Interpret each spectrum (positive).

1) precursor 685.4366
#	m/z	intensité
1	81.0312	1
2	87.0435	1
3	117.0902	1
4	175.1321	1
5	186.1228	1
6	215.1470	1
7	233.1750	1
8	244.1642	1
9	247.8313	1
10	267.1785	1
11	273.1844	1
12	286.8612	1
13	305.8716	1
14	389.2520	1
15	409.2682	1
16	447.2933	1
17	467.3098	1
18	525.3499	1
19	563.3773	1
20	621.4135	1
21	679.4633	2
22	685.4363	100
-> Ion formula probably C42H63NaO4P+. This ion alone may not settle the call. Retention time: 10.3 min.

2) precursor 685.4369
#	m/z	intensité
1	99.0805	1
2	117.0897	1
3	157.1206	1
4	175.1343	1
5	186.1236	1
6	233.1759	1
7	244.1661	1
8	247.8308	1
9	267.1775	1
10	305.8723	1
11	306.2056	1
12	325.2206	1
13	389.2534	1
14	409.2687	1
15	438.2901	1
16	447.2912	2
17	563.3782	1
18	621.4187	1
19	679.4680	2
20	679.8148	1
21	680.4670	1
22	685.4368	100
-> Ion formula probably C42H63NaO4P+. This ion alone may not settle the call. Retention time: 10.3 min.

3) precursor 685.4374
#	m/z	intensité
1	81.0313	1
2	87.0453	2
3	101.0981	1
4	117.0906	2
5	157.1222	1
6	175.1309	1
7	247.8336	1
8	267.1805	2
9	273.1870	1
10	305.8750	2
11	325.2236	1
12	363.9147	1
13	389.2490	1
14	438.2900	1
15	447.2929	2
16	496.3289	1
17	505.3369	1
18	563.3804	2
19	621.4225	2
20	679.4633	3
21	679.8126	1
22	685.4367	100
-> Ion formula probably C42H63NaO4P+. This ion alone may not settle the call. Retention time: 10.3 min.

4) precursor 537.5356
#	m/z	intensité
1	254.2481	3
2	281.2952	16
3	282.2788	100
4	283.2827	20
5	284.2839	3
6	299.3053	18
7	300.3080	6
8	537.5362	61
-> Tentatively N-[2-(hexadecanoylamino)ethyl]hexadecanamide, CCCCCCCCCCCCCCCC(=O)NCCNC(=O)CCCCCCCCCCCCCCC or a related isomer (C34H68N2O2, [M+H]+). Likely class: Fatty Acyls. Retention time: 10.4 min.
Peak formulas, by exact mass: 281.2952 C18H37N2+; 282.2788 C18H36NO+; 299.3053 C18H39N2O+; 537.5362 precursor
Chance of each structure for C34H68N2O2 [M+H]+: 68% N-[2-(hexadecanoylamino)ethyl]hexadecanamide, CCCCCCCCCCCCCCCC(=O)NCCNC(=O)CCCCCCCCCCCCCCC; 32% not listed

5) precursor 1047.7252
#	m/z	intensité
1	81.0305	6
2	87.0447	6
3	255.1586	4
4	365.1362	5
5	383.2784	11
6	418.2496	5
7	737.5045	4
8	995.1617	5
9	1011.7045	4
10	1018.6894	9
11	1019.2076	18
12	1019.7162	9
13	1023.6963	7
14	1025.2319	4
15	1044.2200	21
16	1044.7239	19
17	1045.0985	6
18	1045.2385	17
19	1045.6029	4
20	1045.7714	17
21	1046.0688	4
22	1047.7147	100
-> Neutral losses: 2 H2O to 1011.7045. Retention time: 10.4 min.

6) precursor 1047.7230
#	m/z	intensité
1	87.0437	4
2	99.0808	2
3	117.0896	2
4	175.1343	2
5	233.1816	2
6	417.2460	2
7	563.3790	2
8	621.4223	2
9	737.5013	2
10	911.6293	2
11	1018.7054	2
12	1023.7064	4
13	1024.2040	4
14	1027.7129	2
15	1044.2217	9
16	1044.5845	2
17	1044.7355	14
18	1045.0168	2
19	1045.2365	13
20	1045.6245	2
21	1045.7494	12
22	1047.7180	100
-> Neutral losses: HF to 1027.7129. By mass alone: 99.0808 C6H11O+, 87.0437 C4H7O2+. Retention time: 10.5 min.

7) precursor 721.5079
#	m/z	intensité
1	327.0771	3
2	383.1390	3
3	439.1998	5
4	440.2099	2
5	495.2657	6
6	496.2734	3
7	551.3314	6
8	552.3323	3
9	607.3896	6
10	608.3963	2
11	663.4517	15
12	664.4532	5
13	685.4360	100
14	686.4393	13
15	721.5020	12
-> Ion formula probably C44H70N2O4P+. This ion alone may not settle the call. Much of the strong signal is not assigned to this ion. Retention time: 10.3 min.

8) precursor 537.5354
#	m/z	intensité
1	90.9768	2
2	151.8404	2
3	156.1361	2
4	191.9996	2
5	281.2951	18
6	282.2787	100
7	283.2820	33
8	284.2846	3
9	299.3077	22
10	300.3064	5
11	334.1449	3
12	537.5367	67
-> Tentatively N-[2-(hexadecanoylamino)ethyl]hexadecanamide, CCCCCCCCCCCCCCCC(=O)NCCNC(=O)CCCCCCCCCCCCCCC or a related isomer (C34H68N2O2, [M+H]+). A better scan would help confirm this. Retention time: 10.4 min.
Peak formulas, by exact mass: 281.2951 C18H37N2+; 282.2787 C18H36NO+; 537.5367 precursor
Chance of each structure for C34H68N2O2 [M+H]+: 70% N-[2-(hexadecanoylamino)ethyl]hexadecanamide, CCCCCCCCCCCCCCCC(=O)NCCNC(=O)CCCCCCCCCCCCCCC; 30% not listed

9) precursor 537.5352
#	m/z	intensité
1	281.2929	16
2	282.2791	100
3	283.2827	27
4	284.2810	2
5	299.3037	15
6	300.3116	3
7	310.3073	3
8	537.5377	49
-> Tentatively N-[2-(hexadecanoylamino)ethyl]hexadecanamide, CCCCCCCCCCCCCCCC(=O)NCCNC(=O)CCCCCCCCCCCCCCC or a related isomer (C34H68N2O2, [M+H]+). A better scan would help confirm this. Retention time: 10.4 min.
Peak formulas, by exact mass: 282.2791 C18H36NO+; 537.5377 precursor
Chance of each structure for C34H68N2O2 [M+H]+: 70% N-[2-(hexadecanoylamino)ethyl]hexadecanamide, CCCCCCCCCCCCCCCC(=O)NCCNC(=O)CCCCCCCCCCCCCCC; 30% not listed

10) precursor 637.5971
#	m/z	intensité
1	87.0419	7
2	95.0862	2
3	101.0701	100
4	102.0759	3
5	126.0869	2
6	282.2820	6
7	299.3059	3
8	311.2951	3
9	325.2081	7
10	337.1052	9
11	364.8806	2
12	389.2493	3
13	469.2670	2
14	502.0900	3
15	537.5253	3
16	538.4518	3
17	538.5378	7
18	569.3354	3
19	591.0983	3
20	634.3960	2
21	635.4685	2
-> Reads as inorganic or metal-containing ion. A better scan would help confirm this. Retention time: 10.5 min.

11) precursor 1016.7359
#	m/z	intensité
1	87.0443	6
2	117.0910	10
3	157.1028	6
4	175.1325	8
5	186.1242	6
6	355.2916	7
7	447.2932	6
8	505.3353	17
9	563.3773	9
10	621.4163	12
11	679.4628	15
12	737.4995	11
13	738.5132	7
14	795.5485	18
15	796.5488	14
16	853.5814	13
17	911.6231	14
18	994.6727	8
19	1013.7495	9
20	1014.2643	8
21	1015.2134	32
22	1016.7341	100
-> By mass alone: 117.0910 C6H13O2+, 87.0443 C4H7O2+. Retention time: 10.3 min.

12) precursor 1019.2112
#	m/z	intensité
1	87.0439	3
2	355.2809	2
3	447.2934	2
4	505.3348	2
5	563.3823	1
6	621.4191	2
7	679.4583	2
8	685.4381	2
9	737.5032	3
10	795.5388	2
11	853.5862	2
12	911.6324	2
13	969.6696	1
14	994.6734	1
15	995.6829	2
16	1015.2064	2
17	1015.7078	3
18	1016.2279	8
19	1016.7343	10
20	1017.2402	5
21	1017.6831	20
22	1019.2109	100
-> By mass alone: 87.0439 C4H7O2+. Retention time: 10.3 min.

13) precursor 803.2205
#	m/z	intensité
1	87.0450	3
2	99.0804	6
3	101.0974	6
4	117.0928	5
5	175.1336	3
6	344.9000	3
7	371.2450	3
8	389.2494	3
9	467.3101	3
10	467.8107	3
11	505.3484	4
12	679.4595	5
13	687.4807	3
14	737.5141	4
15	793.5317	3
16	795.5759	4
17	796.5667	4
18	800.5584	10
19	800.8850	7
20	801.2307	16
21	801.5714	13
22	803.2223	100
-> By mass alone: 99.0804 C6H11O+. Retention time: 10.3 min.

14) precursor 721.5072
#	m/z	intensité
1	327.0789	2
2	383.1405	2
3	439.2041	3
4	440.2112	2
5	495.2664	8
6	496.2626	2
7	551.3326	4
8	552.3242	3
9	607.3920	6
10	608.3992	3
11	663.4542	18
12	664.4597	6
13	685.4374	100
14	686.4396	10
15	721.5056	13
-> Ion formula probably C44H70N2O4P+. This ion alone may not settle the call. Much of the strong signal is not assigned to this ion. Retention time: 10.3 min.

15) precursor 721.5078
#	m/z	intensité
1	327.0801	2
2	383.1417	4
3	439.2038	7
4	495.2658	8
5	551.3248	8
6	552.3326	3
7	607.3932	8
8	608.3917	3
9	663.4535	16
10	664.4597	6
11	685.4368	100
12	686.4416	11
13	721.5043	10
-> Ion formula probably C44H70N2O4P+. This ion alone may not settle the call. Much of the strong signal is not assigned to this ion. Retention time: 10.3 min.

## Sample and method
Organism or sample type: Homo sapiens
MS platform: maXis
Study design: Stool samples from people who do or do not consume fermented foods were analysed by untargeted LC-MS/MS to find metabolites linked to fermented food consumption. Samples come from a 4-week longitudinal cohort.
Run details: material: feces
Study: Danone fermentation study
Accession: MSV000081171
